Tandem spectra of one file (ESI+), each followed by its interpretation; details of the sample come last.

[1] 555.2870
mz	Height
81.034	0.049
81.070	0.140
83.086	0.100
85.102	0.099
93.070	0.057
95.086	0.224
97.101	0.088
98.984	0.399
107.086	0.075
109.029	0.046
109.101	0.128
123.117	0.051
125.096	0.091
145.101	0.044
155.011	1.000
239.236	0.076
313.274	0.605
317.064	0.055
Small ions: 125.096 C8H13O+, 123.117 C9H15+, 109.101 C8H13+, 107.086 C8H11+, 97.101 C7H13+, 95.086 C7H11+, 93.070 C7H9+, 85.102 C6H13+, 83.086 C6H11+, 81.070 C6H9+. Formula candidates: C32H44O6P+ (97% of fragment height). Eluted at 5.6 min.

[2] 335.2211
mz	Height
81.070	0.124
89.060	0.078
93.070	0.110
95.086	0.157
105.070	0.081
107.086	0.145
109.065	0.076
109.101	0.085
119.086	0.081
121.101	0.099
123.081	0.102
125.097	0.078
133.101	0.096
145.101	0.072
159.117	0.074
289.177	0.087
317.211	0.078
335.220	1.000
Composition C20H31O4+; not identified further. This scan alone may not settle the call. Eluted at 5.6 min.
Peak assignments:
81.070 = C6H9+
93.070 = C7H9+
95.086 = C7H11+
105.070 = C8H9+
107.086 = C8H11+
109.065 = C7H9O+
109.101 = C8H13+
119.086 = C9H11+
121.101 = C9H13+
123.081 = C8H11O+
125.097 = C8H13O+
133.101 = C10H13+
145.101 = C11H13+
159.117 = C12H15+
317.211 = C20H29O3+
335.220 = C20H31O4+ precursor

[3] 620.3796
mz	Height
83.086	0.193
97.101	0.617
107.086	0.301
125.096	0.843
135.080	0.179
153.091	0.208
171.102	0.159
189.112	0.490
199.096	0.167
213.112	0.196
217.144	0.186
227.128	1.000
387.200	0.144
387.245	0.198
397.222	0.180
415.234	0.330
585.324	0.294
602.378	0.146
Formula candidates: C34H54NO9+ (83% of fragment height). Under C34H54NO9+: main product ions: 415.234 C21H35O8+, 397.222 C21H33O7+, 227.128 C12H19O4+, 217.144 C11H21O4+, 213.112 C11H17O4+, 199.096 C10H15O4+, 189.112 C9H17O4+, 171.102 C9H15O3+, 153.091 C9H13O2+, 135.080 C9H11O+, 125.096 C8H13O+, 107.086 C8H11+, 97.101 C7H13+, 83.086 C6H11+. Eluted at 5.6 min.

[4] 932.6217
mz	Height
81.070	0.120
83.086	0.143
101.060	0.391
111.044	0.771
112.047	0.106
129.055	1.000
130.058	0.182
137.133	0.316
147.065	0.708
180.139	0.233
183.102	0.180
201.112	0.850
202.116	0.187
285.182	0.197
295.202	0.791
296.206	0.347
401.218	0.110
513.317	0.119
Best ion formula, uncertain: C49H91NO13P+. The call may need more than this one scan. Eluted at 5.7 min.
Peak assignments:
81.070 = C6H9+
83.086 = C6H11+
101.060 = C5H9O2+
111.044 = C6H7O2+
129.055 = C6H9O3+
137.133 = C10H17+
147.065 = C6H11O4+
180.139 = C11H18NO+
183.102 = C10H15O3+
201.112 = C10H17O4+
401.218 = C20H33O8+
513.317 = C24H50O9P+

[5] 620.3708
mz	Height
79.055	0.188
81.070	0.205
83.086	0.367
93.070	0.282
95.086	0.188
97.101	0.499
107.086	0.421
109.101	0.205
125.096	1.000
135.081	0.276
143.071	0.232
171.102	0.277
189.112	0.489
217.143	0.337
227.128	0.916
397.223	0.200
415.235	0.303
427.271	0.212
Small ions: 171.102 C9H15O3+, 143.071 C7H11O3+, 135.081 C9H11O+, 125.096 C8H13O+, 109.101 C8H13+, 107.086 C8H11+, 97.101 C7H13+, 95.086 C7H11+, 93.070 C7H9+, 83.086 C6H11+, 81.070 C6H9+, 79.055 C6H7+. Formula candidates: C34H55NO7P+ (100% of fragment height). Eluted at 5.7 min.

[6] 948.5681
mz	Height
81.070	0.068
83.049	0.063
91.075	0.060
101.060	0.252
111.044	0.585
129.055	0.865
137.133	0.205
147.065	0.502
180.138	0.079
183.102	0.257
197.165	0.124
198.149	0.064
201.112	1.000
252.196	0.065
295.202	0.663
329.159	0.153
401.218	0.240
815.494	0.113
Small ions: 147.065 C6H11O4+, 137.133 C10H17+, 129.055 C6H9O3+, 111.044 C6H7O2+, 101.060 C5H9O2+, 91.075 C4H11O2+, 83.049 C5H7O+, 81.070 C6H9+. Eluted at 5.7 min.

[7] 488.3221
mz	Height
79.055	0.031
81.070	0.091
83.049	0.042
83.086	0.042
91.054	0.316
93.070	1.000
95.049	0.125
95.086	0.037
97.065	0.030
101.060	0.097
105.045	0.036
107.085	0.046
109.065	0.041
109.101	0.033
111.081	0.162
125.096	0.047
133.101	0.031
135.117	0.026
Best ion formula, uncertain: C25H46NO8+. This ion alone may not settle the call. Eluted at 5.7 min.
Peak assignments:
81.070 = C6H9+
83.049 = C5H7O+
83.086 = C6H11+
91.054 = C7H7+
93.070 = C7H9+
95.049 = C6H7O+
101.060 = C5H9O2+
107.085 = C8H11+
109.065 = C7H9O+
111.081 = C7H11O+
125.096 = C8H13O+

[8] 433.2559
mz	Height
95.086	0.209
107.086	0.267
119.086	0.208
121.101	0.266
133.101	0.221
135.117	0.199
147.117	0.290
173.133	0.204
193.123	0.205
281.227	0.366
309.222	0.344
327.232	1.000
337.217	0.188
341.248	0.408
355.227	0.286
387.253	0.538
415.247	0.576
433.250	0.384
Best ion formula, uncertain: C23H38NaO6+. The call may need more than this one scan. Eluted at 5.7 min.
Peak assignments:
95.086 = C7H11+
107.086 = C8H11+
119.086 = C9H11+
121.101 = C9H13+
133.101 = C10H13+
135.117 = C10H15+
147.117 = C11H15+
173.133 = C13H17+
193.123 = C12H17O2+
281.227 = C21H29+
309.222 = C22H29O+
327.232 = C22H31O2+
337.217 = C23H29O2+
341.248 = C23H33O2+
355.227 = C23H31O3+
415.247 = C23H36NaO5+

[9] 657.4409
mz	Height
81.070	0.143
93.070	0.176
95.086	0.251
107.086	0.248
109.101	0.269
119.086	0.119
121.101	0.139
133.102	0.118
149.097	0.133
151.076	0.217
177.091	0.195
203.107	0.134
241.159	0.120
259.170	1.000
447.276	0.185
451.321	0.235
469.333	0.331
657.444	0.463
Small ions: 151.076 C9H11O2+, 149.097 C10H13O+, 133.102 C10H13+, 121.101 C9H13+, 119.086 C9H11+, 109.101 C8H13+, 107.086 C8H11+, 95.086 C7H11+, 93.070 C7H9+, 81.070 C6H9+. Eluted at 5.7 min.

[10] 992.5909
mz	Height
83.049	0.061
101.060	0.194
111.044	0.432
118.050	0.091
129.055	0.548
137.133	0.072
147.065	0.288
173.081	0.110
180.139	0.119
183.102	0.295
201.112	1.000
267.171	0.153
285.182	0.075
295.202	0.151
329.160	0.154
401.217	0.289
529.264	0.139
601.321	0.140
Small ions: 147.065 C6H11O4+, 137.133 C10H17+, 129.055 C6H9O3+, 118.050 C4H8NO3+, 111.044 C6H7O2+, 101.060 C5H9O2+, 83.049 C5H7O+. Eluted at 5.7 min.

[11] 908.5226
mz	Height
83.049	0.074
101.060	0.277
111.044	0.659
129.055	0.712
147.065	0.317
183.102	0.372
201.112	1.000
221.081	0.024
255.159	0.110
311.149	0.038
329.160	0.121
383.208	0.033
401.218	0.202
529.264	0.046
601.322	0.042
Ion C44H78NO18+, likely [M+NH4]+ of C44H74O18; structure open. Eluted at 5.7 min.
Peak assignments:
83.049 = C5H7O+
101.060 = C5H9O2+
111.044 = C6H7O2+
129.055 = C6H9O3+
147.065 = C6H11O4+
183.102 = C10H15O3+
201.112 = C10H17O4+
255.159 = C14H23O4+
329.160 = C16H25O7+
401.218 = C20H33O8+
529.264 = C26H41O11+
601.322 = C30H49O12+

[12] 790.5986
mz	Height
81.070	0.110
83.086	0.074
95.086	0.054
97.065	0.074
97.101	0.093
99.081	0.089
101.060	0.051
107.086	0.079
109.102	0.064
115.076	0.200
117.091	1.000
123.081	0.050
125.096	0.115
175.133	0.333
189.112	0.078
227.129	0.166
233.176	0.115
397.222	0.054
Small ions: 125.096 C8H13O+, 117.091 C6H13O2+, 115.076 C6H11O2+, 109.102 C8H13+, 107.086 C8H11+, 101.060 C5H9O2+, 99.081 C6H11O+, 97.101 C7H13+, 97.065 C6H9O+, 95.086 C7H11+, 83.086 C6H11+, 81.070 C6H9+. Eluted at 5.8 min.

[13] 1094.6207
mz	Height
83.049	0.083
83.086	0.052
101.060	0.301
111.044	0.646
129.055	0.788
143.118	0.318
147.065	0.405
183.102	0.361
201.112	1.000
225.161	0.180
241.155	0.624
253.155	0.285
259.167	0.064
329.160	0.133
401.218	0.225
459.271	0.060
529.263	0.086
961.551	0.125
Small ions: 147.065 C6H11O4+, 143.118 C7H15N2O+, 129.055 C6H9O3+, 111.044 C6H7O2+, 101.060 C5H9O2+, 83.086 C6H11+, 83.049 C5H7O+. Eluted at 5.8 min.

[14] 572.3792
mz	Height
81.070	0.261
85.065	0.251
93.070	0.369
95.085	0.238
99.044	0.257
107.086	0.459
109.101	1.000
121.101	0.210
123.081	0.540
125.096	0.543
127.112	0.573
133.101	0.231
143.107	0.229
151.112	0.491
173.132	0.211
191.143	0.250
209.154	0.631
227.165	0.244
Ion C30H54NO9+, likely [M+NH4]+ of C30H50O9; structure open. This scan alone may not settle the call. Eluted at 5.8 min.
Peak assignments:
81.070 = C6H9+
85.065 = C5H9O+
93.070 = C7H9+
95.085 = C7H11+
99.044 = C5H7O2+
107.086 = C8H11+
109.101 = C8H13+
121.101 = C9H13+
123.081 = C8H11O+
125.096 = C8H13O+
127.112 = C8H15O+
133.101 = C10H13+
143.107 = C8H15O2+
151.112 = C10H15O+
173.132 = C13H17+
191.143 = C13H19O+
209.154 = C13H21O2+
227.165 = C13H23O3+

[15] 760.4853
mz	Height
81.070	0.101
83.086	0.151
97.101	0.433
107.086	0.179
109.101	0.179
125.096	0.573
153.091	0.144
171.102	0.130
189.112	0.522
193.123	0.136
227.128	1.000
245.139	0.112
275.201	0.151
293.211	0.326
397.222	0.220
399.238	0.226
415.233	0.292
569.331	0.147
Ion C39H70NO13+, likely [M+NH4]+ of C39H66O13; structure open. Eluted at 5.8 min.
Peak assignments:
81.070 = C6H9+
83.086 = C6H11+
97.101 = C7H13+
107.086 = C8H11+
109.101 = C8H13+
125.096 = C8H13O+
153.091 = C9H13O2+
171.102 = C9H15O3+
189.112 = C9H17O4+
193.123 = C12H17O2+
227.128 = C12H19O4+
245.139 = C12H21O5+
275.201 = C18H27O2+
293.211 = C18H29O3+
397.222 = C21H33O7+
399.238 = C21H35O7+
415.233 = C21H35O8+
569.331 = C30H49O10+

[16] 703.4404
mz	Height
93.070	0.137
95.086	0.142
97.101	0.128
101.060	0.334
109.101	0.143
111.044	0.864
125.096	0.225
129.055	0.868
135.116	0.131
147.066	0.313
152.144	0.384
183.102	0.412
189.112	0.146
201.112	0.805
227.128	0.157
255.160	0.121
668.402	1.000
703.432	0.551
Mass differences fit H2O + NH3 to 668.402. Small ions: 152.144 C10H18N+, 147.066 C6H11O4+, 135.116 C10H15+, 129.055 C6H9O3+, 125.096 C8H13O+, 111.044 C6H7O2+, 109.101 C8H13+, 101.060 C5H9O2+, 97.101 C7H13+, 95.086 C7H11+, 93.070 C7H9+. Eluted at 5.8 min.

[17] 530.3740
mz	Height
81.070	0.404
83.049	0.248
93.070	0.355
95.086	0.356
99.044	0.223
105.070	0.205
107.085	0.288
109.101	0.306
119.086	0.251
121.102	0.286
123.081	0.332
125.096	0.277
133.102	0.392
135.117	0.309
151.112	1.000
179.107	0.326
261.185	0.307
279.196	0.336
Small ions: 151.112 C10H15O+, 135.117 C10H15+, 133.102 C10H13+, 125.096 C8H13O+, 123.081 C8H11O+, 121.102 C9H13+, 119.086 C9H11+, 109.101 C8H13+, 107.085 C8H11+, 105.070 C8H9+, 99.044 C5H7O2+, 95.086 C7H11+, 93.070 C7H9+, 83.049 C5H7O+, 81.070 C6H9+. Eluted at 5.8 min.

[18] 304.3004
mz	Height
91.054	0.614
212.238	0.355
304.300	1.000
[M]+ of C21H38N: Benzododecinium, CCCCCCCCCCCC[N+](C)(C)Cc1ccccc1, or an isomer much like it. Likely class: Benzene and substituted derivatives. Eluted at 5.8 min.
Peak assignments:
91.054 = C7H7+
212.238 = C14H30N+
304.300 = C21H38N+ precursor
Candidates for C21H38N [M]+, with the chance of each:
Benzododecinium, CCCCCCCCCCCC[N+](C)(C)Cc1ccccc1, p=0.97
something else, p=0.03

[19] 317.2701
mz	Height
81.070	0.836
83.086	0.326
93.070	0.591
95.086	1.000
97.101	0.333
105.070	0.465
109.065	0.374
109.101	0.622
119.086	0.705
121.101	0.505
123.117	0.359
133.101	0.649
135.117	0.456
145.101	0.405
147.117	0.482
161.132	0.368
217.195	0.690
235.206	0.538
Best ion formula, uncertain: C18H37O4+. This scan alone may not settle the call. Eluted at 5.8 min.
Peak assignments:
81.070 = C6H9+
83.086 = C6H11+
93.070 = C7H9+
95.086 = C7H11+
97.101 = C7H13+
105.070 = C8H9+
109.065 = C7H9O+
109.101 = C8H13+
119.086 = C9H11+
121.101 = C9H13+
123.117 = C9H15+
133.101 = C10H13+
135.117 = C10H15+
145.101 = C11H13+
147.117 = C11H15+
161.132 = C12H17+
217.195 = C16H25+
235.206 = C16H27O+

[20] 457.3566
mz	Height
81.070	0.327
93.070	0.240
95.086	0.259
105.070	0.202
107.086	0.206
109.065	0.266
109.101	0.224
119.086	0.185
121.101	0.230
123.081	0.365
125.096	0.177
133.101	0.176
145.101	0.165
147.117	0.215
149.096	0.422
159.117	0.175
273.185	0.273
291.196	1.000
Small ions: 159.117 C12H15+, 149.096 C10H13O+, 147.117 C11H15+, 145.101 C11H13+, 133.101 C10H13+, 125.096 C8H13O+, 123.081 C8H11O+, 121.101 C9H13+, 119.086 C9H11+, 109.101 C8H13+, 109.065 C7H9O+, 107.086 C8H11+, 105.070 C8H9+, 95.086 C7H11+, 93.070 C7H9+, 81.070 C6H9+. Eluted at 5.8 min.

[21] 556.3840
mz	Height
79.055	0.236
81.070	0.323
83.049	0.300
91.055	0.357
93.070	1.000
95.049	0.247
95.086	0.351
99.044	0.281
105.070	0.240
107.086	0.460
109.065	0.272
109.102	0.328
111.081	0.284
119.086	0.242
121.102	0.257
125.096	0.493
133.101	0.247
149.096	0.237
Ion C30H54NO8+, likely [M+NH4]+ of C30H50O8; structure open. This ion alone may not settle the call. Eluted at 5.8 min.
Peak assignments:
79.055 = C6H7+
81.070 = C6H9+
83.049 = C5H7O+
91.055 = C7H7+
93.070 = C7H9+
95.049 = C6H7O+
95.086 = C7H11+
99.044 = C5H7O2+
105.070 = C8H9+
107.086 = C8H11+
109.065 = C7H9O+
109.102 = C8H13+
111.081 = C7H11O+
119.086 = C9H11+
121.102 = C9H13+
125.096 = C8H13O+
133.101 = C10H13+
149.096 = C10H13O+

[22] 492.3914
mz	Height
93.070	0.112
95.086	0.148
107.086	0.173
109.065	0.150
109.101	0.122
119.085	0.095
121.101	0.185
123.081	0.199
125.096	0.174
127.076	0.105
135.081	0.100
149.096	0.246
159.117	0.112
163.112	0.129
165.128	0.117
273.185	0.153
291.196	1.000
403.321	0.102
Small ions: 165.128 C11H17O+, 163.112 C11H15O+, 159.117 C12H15+, 149.096 C10H13O+, 135.081 C9H11O+, 127.076 C7H11O2+, 125.096 C8H13O+, 123.081 C8H11O+, 121.101 C9H13+, 119.085 C9H11+, 109.101 C8H13+, 109.065 C7H9O+, 107.086 C8H11+, 95.086 C7H11+, 93.070 C7H9+. Eluted at 5.8 min.

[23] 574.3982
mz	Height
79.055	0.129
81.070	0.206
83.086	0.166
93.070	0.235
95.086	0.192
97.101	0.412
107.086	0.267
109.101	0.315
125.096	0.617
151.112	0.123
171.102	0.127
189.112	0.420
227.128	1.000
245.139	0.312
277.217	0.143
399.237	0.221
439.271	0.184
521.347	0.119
Small ions: 171.102 C9H15O3+, 151.112 C10H15O+, 125.096 C8H13O+, 109.101 C8H13+, 107.086 C8H11+, 97.101 C7H13+, 95.086 C7H11+, 93.070 C7H9+, 83.086 C6H11+, 81.070 C6H9+, 79.055 C6H7+. Eluted at 5.8 min.

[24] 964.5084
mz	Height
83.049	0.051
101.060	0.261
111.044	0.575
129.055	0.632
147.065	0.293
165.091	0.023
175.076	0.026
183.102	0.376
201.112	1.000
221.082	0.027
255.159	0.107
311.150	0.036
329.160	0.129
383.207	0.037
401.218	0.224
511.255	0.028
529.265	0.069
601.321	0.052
Ion C46H78NO20+, likely [M+NH4]+ of C46H74O20; structure open. Likely class: Carboxylic acids and derivatives. Eluted at 5.9 min.
Peak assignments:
83.049 = C5H7O+
101.060 = C5H9O2+
111.044 = C6H7O2+
129.055 = C6H9O3+
147.065 = C6H11O4+
183.102 = C10H15O3+
201.112 = C10H17O4+
255.159 = C14H23O4+
329.160 = C16H25O7+
401.218 = C20H33O8+
601.321 = C30H49O12+
Candidates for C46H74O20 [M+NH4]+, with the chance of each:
O=C(O)CCCCC(=O)OCCCCOC(=O)CCCCC(=O)OCCCCOC(=O)CCCCC(=O)OCCCCOC(=O)CCCCC(=O)OCCCCOC(=O)CCCCC(=O)O (in silico), p=0.15
CCC(COC(=O)CCCCC(=O)O)OC(=O)CCCCC(=O)OCC(CC)OC(=O)CCCCC(=O)OC(CC)COC(=O)CCCCC(=O)OC(CC)COC(=O)CCCCC(=O)O (in silico), p=0.03
something else, p=0.82

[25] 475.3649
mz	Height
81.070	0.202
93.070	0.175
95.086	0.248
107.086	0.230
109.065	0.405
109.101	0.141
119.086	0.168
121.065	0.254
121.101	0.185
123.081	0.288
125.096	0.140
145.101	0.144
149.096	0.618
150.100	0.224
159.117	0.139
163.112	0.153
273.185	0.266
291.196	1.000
Small ions: 163.112 C11H15O+, 159.117 C12H15+, 149.096 C10H13O+, 145.101 C11H13+, 125.096 C8H13O+, 123.081 C8H11O+, 121.101 C9H13+, 121.065 C8H9O+, 119.086 C9H11+, 109.101 C8H13+, 109.065 C7H9O+, 107.086 C8H11+, 95.086 C7H11+, 93.070 C7H9+, 81.070 C6H9+. Formula candidates: C27H47N4O3+ (100% of fragment height). Eluted at 5.9 min.

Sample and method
Species named by the depositors: Homo sapiens
Acquired on: Q Exactive
Preparation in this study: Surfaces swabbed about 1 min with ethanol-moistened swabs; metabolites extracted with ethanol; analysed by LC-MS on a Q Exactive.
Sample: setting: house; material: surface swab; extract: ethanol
Dataset: Homechem LCMS data
Tags: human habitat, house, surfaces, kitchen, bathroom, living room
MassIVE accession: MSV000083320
